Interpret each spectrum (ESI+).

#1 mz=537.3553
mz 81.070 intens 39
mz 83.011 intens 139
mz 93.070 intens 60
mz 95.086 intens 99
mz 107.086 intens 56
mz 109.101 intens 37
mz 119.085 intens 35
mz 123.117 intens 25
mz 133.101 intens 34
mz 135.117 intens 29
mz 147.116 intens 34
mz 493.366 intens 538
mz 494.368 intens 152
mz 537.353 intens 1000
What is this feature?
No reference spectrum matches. No confident formula. Fragments with one fitting formula: 147.116 C11H15+, 119.085 C9H11+, 109.101 C8H13+, 107.086 C8H11+, 95.086 C7H11+, 93.070 C7H9+, 81.070 C6H9+. RT 6.3 min.

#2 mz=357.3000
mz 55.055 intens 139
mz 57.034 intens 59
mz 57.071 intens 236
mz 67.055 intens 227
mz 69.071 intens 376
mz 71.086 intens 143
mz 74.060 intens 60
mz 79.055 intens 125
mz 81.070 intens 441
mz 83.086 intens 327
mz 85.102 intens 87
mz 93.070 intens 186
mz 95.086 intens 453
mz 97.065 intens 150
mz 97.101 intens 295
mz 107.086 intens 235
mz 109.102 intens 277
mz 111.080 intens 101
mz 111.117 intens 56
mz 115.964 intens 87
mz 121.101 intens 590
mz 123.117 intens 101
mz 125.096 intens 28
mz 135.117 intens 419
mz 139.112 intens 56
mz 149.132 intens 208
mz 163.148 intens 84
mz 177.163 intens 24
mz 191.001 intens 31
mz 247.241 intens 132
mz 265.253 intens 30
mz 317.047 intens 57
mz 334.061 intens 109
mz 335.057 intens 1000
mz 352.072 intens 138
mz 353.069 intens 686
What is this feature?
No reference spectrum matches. No confident formula. Fragments with one fitting formula: 149.132 C11H17+, 123.117 C9H15+, 111.117 C8H15+, 111.080 C7H11O+, 109.102 C8H13+, 107.086 C8H11+, 97.101 C7H13+, 97.065 C6H9O+, 95.086 C7H11+, 93.070 C7H9+, 85.102 C6H13+, 83.086 C6H11+, 81.070 C6H9+, 79.055 C6H7+, 74.060 C3H8NO+, 71.086 C5H11+, 69.071 C5H9+, 67.055 C5H7+, 57.071 C4H9+, 57.034 C3H5O+, 55.055 C4H7+. RT 6.1 min.

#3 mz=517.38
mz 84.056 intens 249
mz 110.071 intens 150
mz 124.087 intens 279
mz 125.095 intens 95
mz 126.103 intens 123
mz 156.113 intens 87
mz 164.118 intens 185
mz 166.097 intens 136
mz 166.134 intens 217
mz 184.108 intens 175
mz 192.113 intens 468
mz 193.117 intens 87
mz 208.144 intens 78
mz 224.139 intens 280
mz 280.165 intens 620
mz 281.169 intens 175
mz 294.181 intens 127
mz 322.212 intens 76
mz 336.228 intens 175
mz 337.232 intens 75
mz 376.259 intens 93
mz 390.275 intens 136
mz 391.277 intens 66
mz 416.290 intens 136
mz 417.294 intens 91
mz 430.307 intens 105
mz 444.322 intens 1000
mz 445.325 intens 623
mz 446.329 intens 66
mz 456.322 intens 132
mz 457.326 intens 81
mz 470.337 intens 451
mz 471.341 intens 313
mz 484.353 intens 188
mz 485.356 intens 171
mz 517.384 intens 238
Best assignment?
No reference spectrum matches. No confident formula. Fragments with one fitting formula: 166.134 C9H16N3+, 166.097 C8H12N3O+, 164.118 C9H14N3+, 156.113 C7H14N3O+, 126.103 C6H12N3+, 124.087 C6H10N3+, 110.071 C5H8N3+. RT 6.0 min.

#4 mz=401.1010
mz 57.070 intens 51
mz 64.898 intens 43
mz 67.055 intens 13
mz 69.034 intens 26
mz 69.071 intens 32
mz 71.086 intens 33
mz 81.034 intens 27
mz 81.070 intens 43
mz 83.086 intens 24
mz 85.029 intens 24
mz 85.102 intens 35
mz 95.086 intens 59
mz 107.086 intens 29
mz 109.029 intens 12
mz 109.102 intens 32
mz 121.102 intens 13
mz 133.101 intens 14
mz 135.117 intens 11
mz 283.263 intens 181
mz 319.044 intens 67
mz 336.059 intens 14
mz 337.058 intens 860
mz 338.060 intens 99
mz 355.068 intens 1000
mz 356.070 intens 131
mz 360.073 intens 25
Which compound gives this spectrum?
Reads as metal adduct ion. RT 6.1 min.

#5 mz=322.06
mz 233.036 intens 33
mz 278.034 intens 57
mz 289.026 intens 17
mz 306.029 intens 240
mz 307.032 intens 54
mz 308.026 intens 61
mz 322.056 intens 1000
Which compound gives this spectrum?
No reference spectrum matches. No confident formula. RT 6.2 min.

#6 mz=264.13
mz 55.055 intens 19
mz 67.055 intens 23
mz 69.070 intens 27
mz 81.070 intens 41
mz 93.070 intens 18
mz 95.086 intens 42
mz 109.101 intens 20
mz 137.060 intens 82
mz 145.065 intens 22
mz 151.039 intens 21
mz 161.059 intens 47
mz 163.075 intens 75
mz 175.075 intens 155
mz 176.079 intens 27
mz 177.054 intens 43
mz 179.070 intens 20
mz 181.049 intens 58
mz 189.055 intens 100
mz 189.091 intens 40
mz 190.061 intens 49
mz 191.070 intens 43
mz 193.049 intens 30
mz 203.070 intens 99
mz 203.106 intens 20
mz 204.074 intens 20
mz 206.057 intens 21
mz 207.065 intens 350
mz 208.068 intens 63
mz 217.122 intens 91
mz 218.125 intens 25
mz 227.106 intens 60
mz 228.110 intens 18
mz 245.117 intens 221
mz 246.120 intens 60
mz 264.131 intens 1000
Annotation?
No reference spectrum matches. No confident formula. Fragments with one fitting formula: 55.055 C4H7+. RT 6.1 min.

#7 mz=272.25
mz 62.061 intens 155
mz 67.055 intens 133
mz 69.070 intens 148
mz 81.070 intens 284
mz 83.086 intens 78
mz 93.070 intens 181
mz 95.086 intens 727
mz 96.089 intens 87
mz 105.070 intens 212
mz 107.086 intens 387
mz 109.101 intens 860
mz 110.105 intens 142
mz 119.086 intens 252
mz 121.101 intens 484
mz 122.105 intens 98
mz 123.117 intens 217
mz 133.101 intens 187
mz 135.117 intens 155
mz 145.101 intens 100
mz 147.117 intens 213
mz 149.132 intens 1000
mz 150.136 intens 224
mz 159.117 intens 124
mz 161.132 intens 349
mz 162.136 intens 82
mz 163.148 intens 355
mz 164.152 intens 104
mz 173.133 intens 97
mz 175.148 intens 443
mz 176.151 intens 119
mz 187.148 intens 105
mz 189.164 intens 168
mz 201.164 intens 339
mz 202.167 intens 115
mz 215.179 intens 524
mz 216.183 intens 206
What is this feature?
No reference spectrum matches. No confident formula. Fragments with one fitting formula: 69.070 C5H9+, 67.055 C5H7+, 62.061 C2H8NO+. RT 6.0 min.

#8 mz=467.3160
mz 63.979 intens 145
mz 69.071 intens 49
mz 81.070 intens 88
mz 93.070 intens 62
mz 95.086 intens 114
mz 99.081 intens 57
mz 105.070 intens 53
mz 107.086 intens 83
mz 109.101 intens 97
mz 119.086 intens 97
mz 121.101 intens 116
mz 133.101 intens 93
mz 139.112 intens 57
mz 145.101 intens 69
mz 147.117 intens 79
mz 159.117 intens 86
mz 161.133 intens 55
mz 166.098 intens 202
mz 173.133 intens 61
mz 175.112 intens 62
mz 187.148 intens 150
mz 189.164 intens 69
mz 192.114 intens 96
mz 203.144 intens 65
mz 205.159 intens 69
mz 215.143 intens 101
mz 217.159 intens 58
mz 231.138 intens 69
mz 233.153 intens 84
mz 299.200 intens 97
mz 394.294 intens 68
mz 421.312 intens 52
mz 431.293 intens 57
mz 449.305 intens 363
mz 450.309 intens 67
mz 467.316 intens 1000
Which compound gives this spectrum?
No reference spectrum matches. No confident formula. Fragments with one fitting formula: 173.133 C13H17+, 166.098 C8H12N3O+, 161.133 C12H17+, 159.117 C12H15+, 147.117 C11H15+, 145.101 C11H13+, 139.112 C9H15O+, 119.086 C9H11+, 109.101 C8H13+, 107.086 C8H11+, 105.070 C8H9+, 99.081 C6H11O+, 95.086 C7H11+, 93.070 C7H9+, 81.070 C6H9+, 69.071 C5H9+. RT 6.3 min.

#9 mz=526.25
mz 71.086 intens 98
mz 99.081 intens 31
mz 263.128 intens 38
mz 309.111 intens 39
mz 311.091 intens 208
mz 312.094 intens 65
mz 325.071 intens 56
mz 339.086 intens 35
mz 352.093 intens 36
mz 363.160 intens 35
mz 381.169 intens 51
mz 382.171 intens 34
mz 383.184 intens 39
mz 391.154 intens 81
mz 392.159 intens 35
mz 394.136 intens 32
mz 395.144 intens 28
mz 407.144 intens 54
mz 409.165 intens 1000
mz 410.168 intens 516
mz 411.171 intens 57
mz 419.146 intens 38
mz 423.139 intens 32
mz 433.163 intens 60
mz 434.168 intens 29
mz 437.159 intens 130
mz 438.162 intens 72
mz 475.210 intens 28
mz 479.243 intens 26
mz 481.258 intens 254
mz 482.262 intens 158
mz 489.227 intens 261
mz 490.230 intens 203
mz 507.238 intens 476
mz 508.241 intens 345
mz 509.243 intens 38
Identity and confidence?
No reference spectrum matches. No confident formula. Fragments with one fitting formula: 71.086 C5H11+. RT 6.1 min.

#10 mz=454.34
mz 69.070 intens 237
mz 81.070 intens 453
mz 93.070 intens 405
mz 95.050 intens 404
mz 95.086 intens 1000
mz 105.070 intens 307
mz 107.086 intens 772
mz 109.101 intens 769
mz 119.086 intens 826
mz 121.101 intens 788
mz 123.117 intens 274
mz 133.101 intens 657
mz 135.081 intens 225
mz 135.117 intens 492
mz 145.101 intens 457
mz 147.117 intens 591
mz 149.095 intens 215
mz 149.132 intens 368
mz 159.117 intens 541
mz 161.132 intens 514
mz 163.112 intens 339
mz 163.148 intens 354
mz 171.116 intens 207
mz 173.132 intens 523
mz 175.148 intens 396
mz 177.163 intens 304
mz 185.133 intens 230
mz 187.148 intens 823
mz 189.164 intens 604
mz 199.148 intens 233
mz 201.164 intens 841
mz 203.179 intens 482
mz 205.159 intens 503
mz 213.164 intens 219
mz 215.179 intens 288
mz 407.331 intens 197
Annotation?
Composition C30H45O3+; not identified further. What was isolated is the M+1 isotope of that ion. RT 6.0 min.

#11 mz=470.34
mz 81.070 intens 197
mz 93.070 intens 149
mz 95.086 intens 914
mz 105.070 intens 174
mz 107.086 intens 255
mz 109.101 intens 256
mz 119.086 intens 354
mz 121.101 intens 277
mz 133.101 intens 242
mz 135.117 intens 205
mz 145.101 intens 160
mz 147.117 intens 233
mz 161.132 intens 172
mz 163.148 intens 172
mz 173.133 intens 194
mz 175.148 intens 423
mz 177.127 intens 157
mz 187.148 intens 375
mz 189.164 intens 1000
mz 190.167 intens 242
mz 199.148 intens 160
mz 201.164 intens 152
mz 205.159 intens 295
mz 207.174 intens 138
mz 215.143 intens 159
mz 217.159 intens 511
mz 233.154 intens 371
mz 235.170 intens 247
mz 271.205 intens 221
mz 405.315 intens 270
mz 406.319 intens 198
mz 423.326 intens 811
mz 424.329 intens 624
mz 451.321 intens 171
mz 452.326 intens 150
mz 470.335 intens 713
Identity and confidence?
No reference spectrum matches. No confident formula. Fragments with one fitting formula: 173.133 C13H17+, 163.148 C12H19+, 161.132 C12H17+, 147.117 C11H15+, 145.101 C11H13+, 119.086 C9H11+, 109.101 C8H13+, 107.086 C8H11+, 105.070 C8H9+, 95.086 C7H11+, 93.070 C7H9+, 81.070 C6H9+. RT 6.1 min.

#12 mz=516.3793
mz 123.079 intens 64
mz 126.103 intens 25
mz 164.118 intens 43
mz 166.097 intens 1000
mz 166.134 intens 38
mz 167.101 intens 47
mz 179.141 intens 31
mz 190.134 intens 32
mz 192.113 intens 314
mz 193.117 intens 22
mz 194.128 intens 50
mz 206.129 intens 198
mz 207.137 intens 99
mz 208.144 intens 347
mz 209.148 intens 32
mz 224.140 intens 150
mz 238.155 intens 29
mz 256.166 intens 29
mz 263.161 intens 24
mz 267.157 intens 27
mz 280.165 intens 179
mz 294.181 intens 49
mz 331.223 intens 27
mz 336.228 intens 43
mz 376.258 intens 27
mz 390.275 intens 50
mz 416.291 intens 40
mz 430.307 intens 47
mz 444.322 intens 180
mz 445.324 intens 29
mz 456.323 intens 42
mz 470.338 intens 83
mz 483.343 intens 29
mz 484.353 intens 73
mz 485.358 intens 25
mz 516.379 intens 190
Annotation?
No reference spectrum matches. No confident formula. Fragments with one fitting formula: 166.097 C8H12N3O+. RT 6.2 min.

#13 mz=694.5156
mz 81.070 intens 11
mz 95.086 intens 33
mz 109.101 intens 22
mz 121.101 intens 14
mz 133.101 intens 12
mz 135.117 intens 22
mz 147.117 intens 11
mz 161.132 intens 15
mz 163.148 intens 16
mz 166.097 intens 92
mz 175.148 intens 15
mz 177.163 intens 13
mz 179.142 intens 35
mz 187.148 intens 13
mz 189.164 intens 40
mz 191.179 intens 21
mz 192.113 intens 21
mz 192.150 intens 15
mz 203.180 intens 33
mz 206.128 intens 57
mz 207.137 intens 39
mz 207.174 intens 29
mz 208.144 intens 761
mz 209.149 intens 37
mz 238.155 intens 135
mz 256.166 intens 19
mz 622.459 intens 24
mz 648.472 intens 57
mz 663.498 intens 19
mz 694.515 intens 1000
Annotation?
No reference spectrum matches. No confident formula. Fragments with one fitting formula: 166.097 C8H12N3O+. RT 5.9 min.

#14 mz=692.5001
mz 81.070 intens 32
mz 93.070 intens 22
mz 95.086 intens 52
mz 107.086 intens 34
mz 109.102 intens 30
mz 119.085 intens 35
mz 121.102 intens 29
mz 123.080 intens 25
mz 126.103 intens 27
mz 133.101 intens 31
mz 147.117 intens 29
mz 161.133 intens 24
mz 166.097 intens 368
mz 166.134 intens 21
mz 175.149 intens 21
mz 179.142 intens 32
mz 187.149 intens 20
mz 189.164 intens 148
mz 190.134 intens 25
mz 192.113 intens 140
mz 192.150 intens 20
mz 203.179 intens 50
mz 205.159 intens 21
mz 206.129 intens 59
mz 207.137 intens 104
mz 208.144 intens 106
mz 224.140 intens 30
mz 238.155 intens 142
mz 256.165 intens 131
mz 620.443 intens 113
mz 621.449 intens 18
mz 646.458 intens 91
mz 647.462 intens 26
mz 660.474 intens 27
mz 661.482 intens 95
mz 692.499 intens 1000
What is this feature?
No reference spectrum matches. No confident formula. Fragments with one fitting formula: 166.134 C9H16N3+, 166.097 C8H12N3O+, 161.133 C12H17+, 147.117 C11H15+, 119.085 C9H11+, 109.102 C8H13+, 107.086 C8H11+, 95.086 C7H11+, 93.070 C7H9+, 81.070 C6H9+. RT 6.2 min.

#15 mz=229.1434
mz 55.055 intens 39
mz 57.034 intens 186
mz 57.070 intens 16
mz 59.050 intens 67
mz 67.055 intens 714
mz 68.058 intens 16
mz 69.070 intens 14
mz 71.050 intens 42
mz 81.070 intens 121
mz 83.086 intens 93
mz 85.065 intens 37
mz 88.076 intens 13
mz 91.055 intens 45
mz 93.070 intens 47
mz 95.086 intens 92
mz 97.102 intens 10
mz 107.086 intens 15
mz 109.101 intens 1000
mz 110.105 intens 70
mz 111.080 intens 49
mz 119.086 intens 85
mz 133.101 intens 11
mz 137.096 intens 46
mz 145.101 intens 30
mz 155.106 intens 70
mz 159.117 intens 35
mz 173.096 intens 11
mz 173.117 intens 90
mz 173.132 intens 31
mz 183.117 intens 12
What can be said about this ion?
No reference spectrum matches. No confident formula. Fragments with one fitting formula: 109.101 C8H13+, 95.086 C7H11+, 83.086 C6H11+, 81.070 C6H9+, 67.055 C5H7+, 59.050 C3H7O+, 57.034 C3H5O+. RT 5.9 min.

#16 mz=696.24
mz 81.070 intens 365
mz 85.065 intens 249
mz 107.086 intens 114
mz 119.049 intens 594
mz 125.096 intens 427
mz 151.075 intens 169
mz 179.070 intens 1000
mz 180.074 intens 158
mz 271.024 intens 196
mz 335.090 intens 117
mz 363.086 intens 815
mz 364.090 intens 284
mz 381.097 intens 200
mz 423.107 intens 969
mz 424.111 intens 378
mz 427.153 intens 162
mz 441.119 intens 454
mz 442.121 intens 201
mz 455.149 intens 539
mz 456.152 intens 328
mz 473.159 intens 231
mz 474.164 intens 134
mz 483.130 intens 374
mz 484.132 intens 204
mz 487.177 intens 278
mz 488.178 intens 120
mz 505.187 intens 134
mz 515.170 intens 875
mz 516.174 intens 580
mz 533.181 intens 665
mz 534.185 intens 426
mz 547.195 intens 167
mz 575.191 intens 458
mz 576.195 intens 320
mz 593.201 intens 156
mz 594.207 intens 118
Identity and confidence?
Tentative composition C36H39O14+. What was isolated is the M+1 isotope of that ion. RT 6.2 min.

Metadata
Organism: Euphorbiaceae
Mass spectrometer: Q-Exactive Plus
Preparation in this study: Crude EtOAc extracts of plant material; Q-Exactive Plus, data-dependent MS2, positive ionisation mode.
Setting: New Caledonia
Method: Q-Exactive Plus, ddMS2, positive mode
Material: plant crude extract
Extract: ethyl acetate
Title: New Caledonian Euphorbiaceae part1
